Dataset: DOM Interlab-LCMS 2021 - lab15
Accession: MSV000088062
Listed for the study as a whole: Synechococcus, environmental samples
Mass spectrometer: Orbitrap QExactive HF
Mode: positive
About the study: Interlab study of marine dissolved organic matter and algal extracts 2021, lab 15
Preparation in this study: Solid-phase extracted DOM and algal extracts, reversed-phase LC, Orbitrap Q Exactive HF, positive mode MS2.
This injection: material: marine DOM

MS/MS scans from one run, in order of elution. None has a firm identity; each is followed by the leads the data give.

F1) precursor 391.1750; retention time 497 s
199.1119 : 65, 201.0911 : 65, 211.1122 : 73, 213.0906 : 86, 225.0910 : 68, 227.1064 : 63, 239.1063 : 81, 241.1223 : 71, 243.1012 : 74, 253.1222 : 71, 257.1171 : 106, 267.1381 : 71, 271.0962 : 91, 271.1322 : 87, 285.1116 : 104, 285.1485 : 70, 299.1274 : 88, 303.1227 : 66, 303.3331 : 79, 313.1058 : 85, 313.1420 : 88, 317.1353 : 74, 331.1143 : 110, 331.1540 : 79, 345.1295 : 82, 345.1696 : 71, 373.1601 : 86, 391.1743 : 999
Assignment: Ion C21H27O7+, likely [M+H]+ of C21H26O7; structure open.

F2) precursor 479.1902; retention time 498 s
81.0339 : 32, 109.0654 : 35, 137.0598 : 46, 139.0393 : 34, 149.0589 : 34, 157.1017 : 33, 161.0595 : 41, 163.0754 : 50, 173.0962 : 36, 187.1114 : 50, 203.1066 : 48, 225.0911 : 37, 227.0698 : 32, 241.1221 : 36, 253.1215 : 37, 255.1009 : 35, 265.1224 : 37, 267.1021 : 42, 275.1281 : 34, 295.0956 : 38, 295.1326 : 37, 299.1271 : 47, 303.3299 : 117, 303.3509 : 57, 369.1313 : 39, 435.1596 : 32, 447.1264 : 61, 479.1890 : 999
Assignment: Neutral losses: C6H12O6 to 299.1271. By mass alone: 157.1017 C12H13+, 139.0393 C7H7O3+, 109.0654 C7H9O+, 81.0339 C5H5O+.

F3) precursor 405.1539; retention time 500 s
119.0861 : 191 (C9H11+), 173.0963 : 200 (C12H13O+), 185.0961 : 219 (C13H13O+), 199.0755 : 263 (C13H11O2+), 213.0913 : 222 (C14H13O2+ (C7H12O6 lost)), 223.1122 : 221 (C16H15O+ (C5H10O7 lost)), 227.0705 : 215 (C14H11O3+ (C7H14O5 lost)), 227.1070 : 194 (C15H15O2+ (C6H10O6 lost)), 243.1018 : 221 (C15H15O3+ (C6H10O5 lost)), 255.1019 : 265 (C16H15O3+ (C5H10O5 lost)), 255.1377 : 240, 257.1174 : 216 (C16H17O3+ (C5H8O5 lost)), 259.0973 : 198 (C15H15O4+ (C6H10O4 lost)), 269.1171 : 202, 283.0965 : 240 (C17H15O4+ (C4H10O4 lost)), 283.1333 : 341 (C18H19O3+ (C3H6O5 lost)), 287.1279 : 240 (C17H19O4+ (C4H6O4 lost)), 301.1070 : 214 (C17H17O5+ (C4H8O3 lost)), 301.1434 : 219 (C18H21O4+ (C3H4O4 lost)), 303.3362 : 408, 329.1013 : 203, 329.1383 : 237 (C19H21O5+ (C2H4O3 lost)), 333.1499 : 193, 347.1119 : 321, 347.1491 : 335 (C19H23O6+ (C2H2O2 lost)), 357.1337 : 204 (C20H21O6+ (CH4O2 lost)), 389.1596 : 336, 389.2797 : 999
Assignment: Ion formula probably C21H25O8+. This scan alone may not settle the call.

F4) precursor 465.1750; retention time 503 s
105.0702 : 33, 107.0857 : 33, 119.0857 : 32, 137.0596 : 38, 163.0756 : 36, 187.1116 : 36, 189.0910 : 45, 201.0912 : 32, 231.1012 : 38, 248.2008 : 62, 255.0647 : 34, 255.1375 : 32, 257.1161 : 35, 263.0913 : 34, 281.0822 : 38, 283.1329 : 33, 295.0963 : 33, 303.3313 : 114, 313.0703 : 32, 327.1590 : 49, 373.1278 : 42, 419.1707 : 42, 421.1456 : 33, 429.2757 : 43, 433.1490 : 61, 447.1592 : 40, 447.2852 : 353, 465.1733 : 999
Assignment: Neutral losses: CH4O to 433.1490, CH2O2 to 419.1707. By mass alone: 119.0857 C9H11+, 107.0857 C8H11+, 105.0702 C8H9+.

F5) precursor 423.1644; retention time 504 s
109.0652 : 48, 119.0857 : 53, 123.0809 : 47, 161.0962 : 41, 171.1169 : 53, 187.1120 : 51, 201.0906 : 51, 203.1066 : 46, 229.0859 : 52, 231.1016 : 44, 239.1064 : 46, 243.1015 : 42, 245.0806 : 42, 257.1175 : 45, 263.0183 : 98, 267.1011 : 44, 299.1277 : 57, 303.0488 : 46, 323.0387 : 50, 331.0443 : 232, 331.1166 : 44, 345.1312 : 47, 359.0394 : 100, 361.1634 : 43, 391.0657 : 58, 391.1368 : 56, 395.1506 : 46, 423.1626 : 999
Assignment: Neutral losses: C6H12O6 to 243.1015. By mass alone: 171.1169 C13H15+, 123.0809 C8H11O+, 119.0857 C9H11+, 109.0652 C7H9O+.

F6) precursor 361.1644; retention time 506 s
199.1120 : 59 (C14H15O+ (C6H10O5 lost)), 211.1120 : 56 (C15H15O+ (C5H10O5 lost)), 213.0912 : 63 (C14H13O2+ (C6H12O4 lost)), 213.1275 : 57 (C15H17O+ (C5H8O5 lost)), 227.1065 : 109 (C15H15O2+ (C5H10O4 lost)), 231.1023 : 71 (C14H15O3+ (C6H10O3 lost)), 241.0856 : 92, 241.1227 : 91 (C16H17O2+ (C4H8O4 lost)), 255.1018 : 98 (C16H15O3+ (C4H10O3 lost)), 255.1376 : 92, 269.1169 : 86, 273.1124 : 121 (C16H17O4+ (C4H8O2 lost)), 273.1483 : 63, 283.0962 : 81, 283.1329 : 116 (C18H19O3+ (C2H6O3 lost)), 287.1274 : 78, 287.1631 : 56, 297.1487 : 71 (C19H21O3+ (CH2O2 + H2O lost)), 301.1057 : 155, 301.1422 : 135, 315.1213 : 93, 315.1579 : 121, 329.1003 : 70, 329.1401 : 70 (C19H21O5+ (CH4O lost)), 329.1737 : 97, 343.1162 : 83, 343.1526 : 137, 361.1651 : 999 (C20H25O6+ (precursor))
Assignment: Ion C20H25O6+, likely [M+H]+ of C20H24O6; structure open.

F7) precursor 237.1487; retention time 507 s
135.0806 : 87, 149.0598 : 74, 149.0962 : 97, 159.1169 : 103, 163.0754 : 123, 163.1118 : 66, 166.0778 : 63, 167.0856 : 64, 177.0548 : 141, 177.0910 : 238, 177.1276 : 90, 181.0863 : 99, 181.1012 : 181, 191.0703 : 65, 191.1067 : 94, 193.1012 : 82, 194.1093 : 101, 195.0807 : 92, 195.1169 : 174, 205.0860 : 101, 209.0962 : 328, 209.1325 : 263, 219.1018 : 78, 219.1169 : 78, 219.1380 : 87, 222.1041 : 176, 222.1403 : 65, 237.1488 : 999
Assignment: Ion C14H21O3+, likely [M+H]+ of C14H20O3; structure open.

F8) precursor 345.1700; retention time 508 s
197.0962 : 101 (C14H13O+ (C6H12O4 lost)), 199.1116 : 76 (C14H15O+ (C6H10O4 lost)), 211.1118 : 133 (C15H15O+ (C5H10O4 lost)), 215.1067 : 81 (C14H15O2+ (C6H10O3 lost)), 225.0912 : 127 (C15H13O2+ (C5H12O3 lost)), 225.1274 : 120 (C16H17O+ (C4H8O4 lost)), 229.0860 : 76 (C14H13O3+ (C6H12O2 lost)), 229.1223 : 91 (C15H17O2+ (C5H8O3 lost)), 239.1066 : 147 (C16H15O2+ (C4H10O3 lost)), 239.1430 : 83 (C17H19O+ (C3H6O4 lost)), 243.1015 : 101 (C15H15O3+ (C5H10O2 lost)), 253.1221 : 99, 257.1171 : 151, 267.1015 : 102 (C17H15O3+ (C3H10O2 lost)), 267.1381 : 94 (C18H19O2+ (C2H6O3 lost)), 271.0962 : 100, 271.1328 : 145 (C17H19O3+ (C3H6O2 lost)), 281.1537 : 80 (C19H21O2+ (CH2O2 + H2O lost)), 285.1118 : 274, 285.1481 : 203, 299.1273 : 169, 299.1638 : 145, 313.1051 : 117, 313.1408 : 80, 317.1364 : 85, 327.1215 : 113, 327.1582 : 179, 345.1703 : 999 (C20H25O5+ (precursor))
Assignment: Ion C20H25O5+, likely [M+H]+ of C20H24O5; structure open.
Chance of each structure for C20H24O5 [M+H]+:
- Eriostemoic acid, COc1c2c(c3c(c1CCC(=O)O)OC(C)(C)C=C3)OC(C)(C)C=C2, p=8%
- Galdosol, CC(C)c1cc2c(c(O)c1O)C13CCCC(C)(C)C1C(OC3=O)C2=O, p=3%
- none of these, p=89%

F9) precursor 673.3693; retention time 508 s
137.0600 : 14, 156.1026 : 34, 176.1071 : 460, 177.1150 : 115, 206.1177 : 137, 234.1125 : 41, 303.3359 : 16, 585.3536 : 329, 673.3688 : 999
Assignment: Tentative formulas, best first: C36H53N2O10+ 0.16. By mass alone: 156.1026 C8H14NO2+.

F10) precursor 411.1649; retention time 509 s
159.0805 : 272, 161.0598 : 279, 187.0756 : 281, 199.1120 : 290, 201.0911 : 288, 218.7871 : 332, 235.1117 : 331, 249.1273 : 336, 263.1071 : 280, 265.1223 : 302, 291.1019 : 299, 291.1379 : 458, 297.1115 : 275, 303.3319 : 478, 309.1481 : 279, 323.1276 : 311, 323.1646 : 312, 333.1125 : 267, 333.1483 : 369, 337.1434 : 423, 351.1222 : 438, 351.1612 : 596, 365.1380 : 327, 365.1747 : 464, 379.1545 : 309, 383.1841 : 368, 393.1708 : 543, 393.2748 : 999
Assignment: Ion formula probably C20H27O9+. This ion alone may not settle the call.

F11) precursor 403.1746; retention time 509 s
197.0963 : 498 (C14H13O+), 211.1118 : 505 (C15H15O+ (C7H12O6 lost)), 217.8854 : 787, 225.0909 : 537 (C15H13O2+ (C7H14O5 lost)), 227.1068 : 531 (C15H15O2+ (C7H12O5 lost)), 239.1067 : 949 (C16H15O2+ (C6H12O5 lost)), 241.1227 : 484 (C16H17O2+ (C6H10O5 lost)), 243.1018 : 539 (C15H15O3+ (C7H12O4 lost)), 253.1227 : 565 (C17H17O2+ (C5H10O5 lost)), 257.1172 : 614 (C16H17O3+ (C6H10O4 lost)), 267.1017 : 530 (C17H15O3+ (C5H12O4 lost)), 267.1380 : 560 (C18H19O2+ (C4H8O5 lost)), 271.0967 : 526 (C16H15O4+ (C6H12O3 lost)), 271.1331 : 500 (C17H19O3+ (C5H8O4 lost)), 285.1117 : 757, 285.1490 : 486 (C18H21O3+ (C4H6O4 lost)), 299.1282 : 548 (C18H19O4+ (C4H8O3 lost)), 303.1224 : 511, 303.3448 : 689, 317.1377 : 483, 327.1227 : 758 (C19H19O5+ (C3H8O2 lost)), 327.1581 : 651, 345.1297 : 891, 355.1181 : 519 (C20H19O6+ (C2H8O lost)), 359.1473 : 699, 373.1251 : 940, 387.1436 : 999 (C21H23O7+ (CH4 lost)), 387.1799 : 684
Assignment: Ion formula probably C22H27O7+.

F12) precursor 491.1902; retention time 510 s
97.0655 : 36 (C6H9O+), 109.0651 : 55 (C7H9O+), 151.0754 : 33 (C9H11O2+), 159.0803 : 33 (C11H11O+), 161.0959 : 37 (C11H13O+), 179.0706 : 34 (C10H11O3+), 253.1224 : 33 (C17H17O2+), 279.1020 : 35, 303.3326 : 53, 307.0956 : 34, 309.1491 : 33 (C20H21O3+ (C3H11NaO7 lost)), 335.1274 : 35, 339.1222 : 37 (C18H20NaO5+ (C5H12O5 lost)), 353.1383 : 42, 367.1542 : 44, 385.1296 : 48 (C21H21O7+ (C2H11NaO3 lost)), 385.1627 : 37 (C20H26NaO6+ (C3H6O4 lost)), 413.1578 : 33 (C21H26NaO7+ (C2H6O3 lost)), 431.1349 : 42, 431.1686 : 47 (C21H28NaO8+ (C2H4O2 lost)), 447.1614 : 33, 447.1989 : 33 (C22H32NaO8+ (CO2 lost)), 459.1304 : 41, 459.1646 : 52 (C22H28NaO9+ (CH4O lost)), 473.1432 : 46, 473.1818 : 85, 473.2196 : 37, 491.1892 : 999 (C23H32NaO10+ (precursor))
Assignment: Ion formula probably C23H32NaO10+. This scan alone may not settle the call.

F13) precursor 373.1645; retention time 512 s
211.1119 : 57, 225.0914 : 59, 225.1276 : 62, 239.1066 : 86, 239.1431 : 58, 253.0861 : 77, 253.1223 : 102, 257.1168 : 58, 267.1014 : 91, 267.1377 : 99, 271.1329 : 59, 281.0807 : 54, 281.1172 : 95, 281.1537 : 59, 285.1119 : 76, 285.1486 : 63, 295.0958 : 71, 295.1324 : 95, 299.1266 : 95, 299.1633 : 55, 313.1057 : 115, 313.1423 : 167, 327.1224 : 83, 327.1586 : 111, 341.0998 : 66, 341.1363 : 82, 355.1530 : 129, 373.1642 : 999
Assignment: Ion formula probably C21H25O6+.

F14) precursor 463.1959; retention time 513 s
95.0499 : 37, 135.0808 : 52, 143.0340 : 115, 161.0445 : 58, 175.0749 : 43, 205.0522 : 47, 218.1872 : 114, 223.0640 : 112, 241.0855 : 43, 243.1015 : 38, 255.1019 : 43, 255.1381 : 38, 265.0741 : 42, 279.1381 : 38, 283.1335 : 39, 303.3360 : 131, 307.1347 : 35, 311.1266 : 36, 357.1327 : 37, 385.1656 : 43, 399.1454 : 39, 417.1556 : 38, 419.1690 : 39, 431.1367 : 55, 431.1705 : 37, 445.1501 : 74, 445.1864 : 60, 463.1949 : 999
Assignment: Neutral losses: H2O to 445.1864, CH4O to 431.1705, C2H6O to 417.1556, C6H12O6 to 283.1335. By mass alone: 135.0808 C9H11O+, 95.0499 C6H7O+.

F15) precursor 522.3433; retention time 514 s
58.0364 : 27, 58.0383 : 17, 93.0704 : 18 (C7H9+), 110.0968 : 369 (C7H12N+), 150.1278 : 14, 165.0910 : 14, 303.3371 : 37, 416.3147 : 63, 434.3265 : 144 (C26H44NO4+ (C3H4O3 lost)), 486.3204 : 39, 504.3316 : 175, 522.3427 : 999 (C29H48NO7+ (precursor))
Assignment: Ion C29H48NO7+, likely [M+H]+ of C29H47NO7; structure open.

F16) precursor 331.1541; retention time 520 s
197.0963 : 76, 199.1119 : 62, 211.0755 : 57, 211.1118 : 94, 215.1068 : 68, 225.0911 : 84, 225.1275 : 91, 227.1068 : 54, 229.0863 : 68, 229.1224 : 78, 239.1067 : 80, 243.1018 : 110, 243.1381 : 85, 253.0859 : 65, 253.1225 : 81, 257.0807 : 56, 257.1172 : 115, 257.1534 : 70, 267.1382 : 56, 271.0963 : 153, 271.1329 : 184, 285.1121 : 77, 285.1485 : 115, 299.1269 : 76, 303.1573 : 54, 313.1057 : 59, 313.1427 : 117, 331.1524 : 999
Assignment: Neutral losses: CH2O2 to 285.1485, C2H6O to 285.1121, C2H4O2 to 271.1329, C2H2O3 to 257.1534.

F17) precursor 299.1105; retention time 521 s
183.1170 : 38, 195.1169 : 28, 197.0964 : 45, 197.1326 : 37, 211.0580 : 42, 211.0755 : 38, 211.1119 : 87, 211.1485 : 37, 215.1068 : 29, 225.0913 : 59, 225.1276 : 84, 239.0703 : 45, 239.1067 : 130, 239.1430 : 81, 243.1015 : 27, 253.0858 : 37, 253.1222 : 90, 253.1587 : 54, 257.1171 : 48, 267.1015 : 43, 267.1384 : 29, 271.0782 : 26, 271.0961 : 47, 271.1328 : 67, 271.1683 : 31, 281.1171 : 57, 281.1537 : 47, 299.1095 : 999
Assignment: Likely calcium adduct ion: CaC12H23N2O2S+.

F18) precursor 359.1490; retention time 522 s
173.0963 : 55 (C12H13O+ (C8H10O5 lost)), 197.0962 : 63 (C14H13O+ (C6H10O5 lost)), 211.1118 : 68 (C15H15O+ (C5H8O5 lost)), 225.0913 : 80 (C15H13O2+ (C5H10O4 lost)), 225.1274 : 81 (C16H17O+ (C4H6O5 lost)), 239.1068 : 91 (C16H15O2+ (C4H8O4 lost)), 239.1430 : 61 (C17H19O+ (C3H4O5 lost)), 253.0859 : 66 (C16H13O3+ (C4H10O3 lost)), 253.1224 : 135 (C17H17O2+ (C3H6O4 lost)), 257.1173 : 63 (C16H17O3+ (C4H6O3 lost)), 267.1016 : 73 (C17H15O3+ (C3H8O3 lost)), 267.1378 : 65 (C18H19O2+ (C2H4O4 lost)), 271.0953 : 61, 271.1331 : 90 (C17H19O3+ (C3H4O3 lost)), 281.1174 : 108 (C18H17O3+ (C2H6O3 lost)), 285.1118 : 91, 285.1481 : 69, 299.0888 : 77, 299.1275 : 169, 299.1640 : 79, 313.1065 : 57, 313.1432 : 135, 313.1792 : 68, 327.1212 : 83, 331.1521 : 55, 341.1369 : 110, 341.1737 : 94, 359.1487 : 999 (C20H23O6+ (precursor))
Assignment: The ion is C20H23O6+.

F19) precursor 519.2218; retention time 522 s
109.0652 : 84 (C7H9O+), 119.0858 : 85 (C9H11+), 133.1015 : 61 (C10H13+), 135.0811 : 55 (C9H11O+), 145.1014 : 70 (C11H13+), 147.0807 : 84 (C10H11O+), 159.0805 : 64 (C11H11O+), 163.0755 : 56 (C10H11O2+), 169.0859 : 58 (C9H13O3+), 195.1172 : 71 (C15H15+), 197.0961 : 79 (C14H13O+), 243.1016 : 72 (C15H15O3+), 257.1183 : 64 (C16H17O3+), 265.1226 : 55 (C18H17O2+), 281.1165 : 65, 303.3316 : 89, 321.1136 : 63, 349.1427 : 67, 381.1691 : 62, 413.1643 : 62, 469.1527 : 71, 475.1943 : 75, 483.1649 : 60, 487.1593 : 120, 487.1983 : 70 (C26H31O9+ (CH4O lost)), 501.1753 : 97, 501.2139 : 58 (C27H33O9+ (H2O lost)), 519.2216 : 999 (C27H35O10+ (precursor))
Assignment: Ion formula probably C27H35O10+. This scan alone may not settle the call.
